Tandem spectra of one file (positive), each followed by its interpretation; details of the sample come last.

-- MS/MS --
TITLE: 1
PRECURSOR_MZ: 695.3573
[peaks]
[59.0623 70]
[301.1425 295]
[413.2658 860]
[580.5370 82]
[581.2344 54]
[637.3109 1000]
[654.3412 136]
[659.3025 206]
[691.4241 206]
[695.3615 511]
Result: Tentative composition C35H57N2O8P2+. Another ion of the same compound would help confirm this. Elutes at 207 s.

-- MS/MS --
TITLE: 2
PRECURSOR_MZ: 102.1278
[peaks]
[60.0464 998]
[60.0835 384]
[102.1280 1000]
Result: Tentative composition C6H16N+. Elutes at 207 s.

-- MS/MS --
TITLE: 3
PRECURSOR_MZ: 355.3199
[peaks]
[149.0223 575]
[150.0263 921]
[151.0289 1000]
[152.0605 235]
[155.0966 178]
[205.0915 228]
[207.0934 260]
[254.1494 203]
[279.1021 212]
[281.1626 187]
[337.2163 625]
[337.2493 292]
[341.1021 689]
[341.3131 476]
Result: Unknown. Elutes at 208 s.

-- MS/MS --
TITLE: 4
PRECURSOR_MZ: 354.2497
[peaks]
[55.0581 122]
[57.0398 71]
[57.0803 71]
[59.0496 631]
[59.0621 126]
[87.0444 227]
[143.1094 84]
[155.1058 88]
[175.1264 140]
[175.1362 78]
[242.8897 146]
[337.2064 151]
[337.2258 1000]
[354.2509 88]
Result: Small ions: 87.0444 C4H7O2+, 59.0496 C3H7O+. Elutes at 210 s.

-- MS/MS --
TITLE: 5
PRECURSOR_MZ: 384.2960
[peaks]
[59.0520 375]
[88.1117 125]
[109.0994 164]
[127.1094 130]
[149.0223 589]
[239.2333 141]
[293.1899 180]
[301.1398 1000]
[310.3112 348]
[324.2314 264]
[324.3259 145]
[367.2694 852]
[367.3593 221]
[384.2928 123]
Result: Precursor loses NH3 to 367.2694. Small ions: 88.1117 C5H14N+. Elutes at 213 s.

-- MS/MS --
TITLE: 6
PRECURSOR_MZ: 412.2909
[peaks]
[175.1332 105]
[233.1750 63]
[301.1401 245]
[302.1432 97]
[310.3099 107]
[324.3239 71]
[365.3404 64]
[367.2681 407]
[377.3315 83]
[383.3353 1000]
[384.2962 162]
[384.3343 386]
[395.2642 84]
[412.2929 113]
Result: Precursor loses CO to 384.2962, CH3NO to 367.2681. Elutes at 213 s.

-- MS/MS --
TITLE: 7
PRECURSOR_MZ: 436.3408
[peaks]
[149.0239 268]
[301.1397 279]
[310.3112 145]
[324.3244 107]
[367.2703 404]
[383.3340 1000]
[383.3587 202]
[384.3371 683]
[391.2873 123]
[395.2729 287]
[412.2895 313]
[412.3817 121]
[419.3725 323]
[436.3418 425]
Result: Tentative composition C26H46NO4+. The call may need more than this one scan. Some main peaks are unassigned, so the spectrum may be mixed. Elutes at 214 s.

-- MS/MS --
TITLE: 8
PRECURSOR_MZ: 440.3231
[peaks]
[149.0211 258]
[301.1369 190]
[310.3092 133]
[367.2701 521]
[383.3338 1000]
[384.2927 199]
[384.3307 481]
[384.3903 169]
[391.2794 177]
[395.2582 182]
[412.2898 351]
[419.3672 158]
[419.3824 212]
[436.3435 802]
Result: Precursor loses C2H4 to 412.2898. Elutes at 214 s.

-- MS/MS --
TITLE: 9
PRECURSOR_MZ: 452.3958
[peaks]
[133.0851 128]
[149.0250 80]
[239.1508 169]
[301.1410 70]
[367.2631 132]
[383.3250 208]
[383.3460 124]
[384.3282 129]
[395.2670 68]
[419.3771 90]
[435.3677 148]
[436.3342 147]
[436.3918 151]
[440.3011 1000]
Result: Precursor loses NH3 to 435.3677. Elutes at 214 s.

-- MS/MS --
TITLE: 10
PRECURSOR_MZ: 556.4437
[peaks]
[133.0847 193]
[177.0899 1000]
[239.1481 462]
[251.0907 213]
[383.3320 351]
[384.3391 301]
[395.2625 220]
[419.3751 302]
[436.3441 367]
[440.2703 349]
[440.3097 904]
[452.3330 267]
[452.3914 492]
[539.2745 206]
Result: Unassigned. Elutes at 215 s.

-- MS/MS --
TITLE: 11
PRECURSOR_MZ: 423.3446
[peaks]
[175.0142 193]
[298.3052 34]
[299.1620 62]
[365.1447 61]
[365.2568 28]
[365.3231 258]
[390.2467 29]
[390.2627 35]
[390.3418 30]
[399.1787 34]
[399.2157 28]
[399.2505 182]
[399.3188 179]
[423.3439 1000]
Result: The ion is C24H48NaO4+. Another ion of the same compound would help confirm this. Elutes at 219 s.

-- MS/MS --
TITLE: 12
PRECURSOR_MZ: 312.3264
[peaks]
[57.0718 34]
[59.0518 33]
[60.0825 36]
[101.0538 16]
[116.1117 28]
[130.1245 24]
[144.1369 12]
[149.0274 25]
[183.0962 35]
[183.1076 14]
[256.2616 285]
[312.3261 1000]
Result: Tentative composition C20H42NO+. Elutes at 220 s.
Possible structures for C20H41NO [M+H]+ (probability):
9% Palmitamide, N-isobutyl-, CCCCCCCCCCCCCCCC(=O)NCC(C)C
7% N-tert-butylhexadecanamide, CCCCCCCCCCCCCCCC(=O)NC(C)(C)C
4% N-butylhexadecanamide, CCCCCCCCCCCCCCCC(=O)NCCCC
80% other

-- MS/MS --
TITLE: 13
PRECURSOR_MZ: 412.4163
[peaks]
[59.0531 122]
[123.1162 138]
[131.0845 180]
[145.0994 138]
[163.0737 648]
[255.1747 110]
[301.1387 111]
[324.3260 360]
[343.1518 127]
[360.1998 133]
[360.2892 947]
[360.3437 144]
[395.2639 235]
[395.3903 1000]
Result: Precursor loses NH3 to 395.3903. Tentative composition C26H54NO2+. Some main peaks are unassigned, so the spectrum may be mixed. Elutes at 223 s.

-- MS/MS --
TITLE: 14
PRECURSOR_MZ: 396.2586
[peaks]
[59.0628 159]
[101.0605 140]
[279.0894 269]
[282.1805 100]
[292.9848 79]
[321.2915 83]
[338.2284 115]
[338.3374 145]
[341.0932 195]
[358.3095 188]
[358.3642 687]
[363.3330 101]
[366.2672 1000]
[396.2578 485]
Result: Small ions: 101.0605 C5H9O2+. Elutes at 227 s.

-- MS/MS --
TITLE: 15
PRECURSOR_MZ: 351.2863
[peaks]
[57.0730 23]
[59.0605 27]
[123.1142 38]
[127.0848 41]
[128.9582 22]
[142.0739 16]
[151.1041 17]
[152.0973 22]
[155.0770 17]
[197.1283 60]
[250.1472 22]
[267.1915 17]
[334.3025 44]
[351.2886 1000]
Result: Small ions: 59.0605 C2H7N2+. Elutes at 234 s.

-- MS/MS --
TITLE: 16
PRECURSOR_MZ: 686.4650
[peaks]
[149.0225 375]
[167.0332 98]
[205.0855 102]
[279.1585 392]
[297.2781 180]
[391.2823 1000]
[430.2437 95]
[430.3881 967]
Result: Tentative composition C40H64NO8+. Likely class: Benzene and substituted derivatives. Another ion of the same compound would help confirm this. Elutes at 235 s.

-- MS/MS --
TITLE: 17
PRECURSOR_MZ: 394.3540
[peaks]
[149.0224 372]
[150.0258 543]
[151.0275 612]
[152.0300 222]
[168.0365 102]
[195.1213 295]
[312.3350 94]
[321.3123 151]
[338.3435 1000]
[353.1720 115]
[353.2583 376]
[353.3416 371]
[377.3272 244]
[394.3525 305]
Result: Precursor loses NH3 to 377.3272. Tentative composition C21H48NO5+. The call may need more than this one scan. Some main peaks are unassigned, so the spectrum may be mixed. Elutes at 238 s.

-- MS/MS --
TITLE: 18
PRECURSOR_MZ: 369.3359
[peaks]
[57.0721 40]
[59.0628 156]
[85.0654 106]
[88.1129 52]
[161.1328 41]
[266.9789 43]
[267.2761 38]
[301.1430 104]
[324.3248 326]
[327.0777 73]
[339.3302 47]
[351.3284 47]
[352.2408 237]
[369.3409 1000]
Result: Small ions: 161.1328 C12H17+, 88.1129 C5H14N+, 85.0654 C5H9O+. Elutes at 240 s.

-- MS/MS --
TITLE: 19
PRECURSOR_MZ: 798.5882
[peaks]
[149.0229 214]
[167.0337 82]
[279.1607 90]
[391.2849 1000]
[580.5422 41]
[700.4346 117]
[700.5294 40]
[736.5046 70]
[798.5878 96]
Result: Tentative composition C48H80NO8+. Another ion of the same compound would help confirm this. Elutes at 243 s.

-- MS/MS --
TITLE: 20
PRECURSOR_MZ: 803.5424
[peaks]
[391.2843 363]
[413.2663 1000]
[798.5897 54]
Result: Tentative composition C48H76NaO8+. Likely class: Benzene and substituted derivatives. Elutes at 244 s.

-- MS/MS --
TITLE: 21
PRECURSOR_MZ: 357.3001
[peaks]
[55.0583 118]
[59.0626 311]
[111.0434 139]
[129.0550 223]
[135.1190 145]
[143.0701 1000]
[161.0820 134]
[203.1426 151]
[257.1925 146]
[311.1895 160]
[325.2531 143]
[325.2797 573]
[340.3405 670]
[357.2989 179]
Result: Ion C21H41O4+, likely [M+H]+ of C21H40O4; structure open. Elutes at 247 s.

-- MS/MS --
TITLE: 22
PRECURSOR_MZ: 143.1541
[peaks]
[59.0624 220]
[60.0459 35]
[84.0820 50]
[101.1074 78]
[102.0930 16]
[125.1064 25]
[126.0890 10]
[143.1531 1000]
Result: Precursor loses C3H6 to 101.1074. Ion C8H19N2+, likely [M+H]+ of C8H18N2; structure open. Elutes at 252 s.

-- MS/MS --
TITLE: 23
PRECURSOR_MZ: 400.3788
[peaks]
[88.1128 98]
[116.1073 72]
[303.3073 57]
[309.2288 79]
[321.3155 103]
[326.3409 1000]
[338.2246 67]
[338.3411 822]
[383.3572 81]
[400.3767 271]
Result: Small ions: 88.1128 C5H14N+. Ranked ion formulas (unconfirmed): C24H50NO3+ (score 0.81, explains 52%). If right, neutral C24H49NO3, [M+H]+. Elutes at 257 s.

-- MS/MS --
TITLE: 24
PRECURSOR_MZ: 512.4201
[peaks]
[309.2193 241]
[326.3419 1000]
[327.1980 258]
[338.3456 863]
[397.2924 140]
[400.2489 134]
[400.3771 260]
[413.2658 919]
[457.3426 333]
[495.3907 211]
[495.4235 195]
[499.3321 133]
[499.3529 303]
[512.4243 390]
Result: Precursor loses NH3 to 495.3907. Elutes at 258 s.

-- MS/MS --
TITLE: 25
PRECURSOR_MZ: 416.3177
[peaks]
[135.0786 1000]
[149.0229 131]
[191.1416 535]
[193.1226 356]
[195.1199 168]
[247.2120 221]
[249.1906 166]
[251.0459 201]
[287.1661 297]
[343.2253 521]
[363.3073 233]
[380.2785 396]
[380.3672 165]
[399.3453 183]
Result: Tentative composition C26H42NO3+. Elutes at 260 s.

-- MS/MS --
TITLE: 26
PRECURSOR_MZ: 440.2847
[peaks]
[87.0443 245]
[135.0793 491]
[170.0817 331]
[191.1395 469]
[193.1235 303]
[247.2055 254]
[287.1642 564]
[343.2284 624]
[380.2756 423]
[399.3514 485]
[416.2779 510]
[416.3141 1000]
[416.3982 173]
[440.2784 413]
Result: Small ions: 87.0443 C4H7O2+. Elutes at 260 s.

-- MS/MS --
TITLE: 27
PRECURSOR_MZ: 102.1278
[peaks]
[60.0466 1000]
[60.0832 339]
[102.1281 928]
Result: Tentative composition C6H16N+. Some main peaks are unassigned, so the spectrum may be mixed. Elutes at 265 s.

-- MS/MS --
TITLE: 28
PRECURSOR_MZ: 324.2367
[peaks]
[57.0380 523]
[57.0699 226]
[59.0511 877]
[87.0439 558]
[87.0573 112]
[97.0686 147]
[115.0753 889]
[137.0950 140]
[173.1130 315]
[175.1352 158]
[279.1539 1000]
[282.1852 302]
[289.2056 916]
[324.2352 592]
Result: Small ions: 87.0439 C4H7O2+, 57.0699 C4H9+. Elutes at 265 s.

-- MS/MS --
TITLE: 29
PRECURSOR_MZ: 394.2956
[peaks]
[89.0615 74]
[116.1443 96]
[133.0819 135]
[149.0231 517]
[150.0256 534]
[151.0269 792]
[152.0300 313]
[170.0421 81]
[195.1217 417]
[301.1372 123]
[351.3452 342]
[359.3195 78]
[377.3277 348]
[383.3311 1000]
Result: Small ions: 116.1443 C7H18N+. Elutes at 266 s.

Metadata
Source: Mus musculus
Run details: genotype: ABCA1/ABCG1 double knockout, RPE specific (Tyrosinase Cre); method: QTOF positive mode; material: retinal tissue; sex: male; time: 1 year old
Study: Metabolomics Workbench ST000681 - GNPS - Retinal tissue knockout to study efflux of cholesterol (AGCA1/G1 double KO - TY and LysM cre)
